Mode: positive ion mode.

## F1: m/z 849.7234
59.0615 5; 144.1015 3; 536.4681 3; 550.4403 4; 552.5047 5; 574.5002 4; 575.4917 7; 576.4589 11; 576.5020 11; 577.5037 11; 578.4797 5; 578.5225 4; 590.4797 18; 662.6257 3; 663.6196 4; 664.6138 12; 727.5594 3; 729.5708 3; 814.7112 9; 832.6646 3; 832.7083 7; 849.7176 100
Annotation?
Neutral losses: NH3 to 832.7083. Fragments with one fitting formula: 59.0615 C2H7N2+. No confident formula. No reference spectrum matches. It comes off at 549 s.

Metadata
Source: Mus musculus
Method: positive ion mode
Genotype: db/db diabetic
Material: Sciatic Nerve
Health: diabetic
Title: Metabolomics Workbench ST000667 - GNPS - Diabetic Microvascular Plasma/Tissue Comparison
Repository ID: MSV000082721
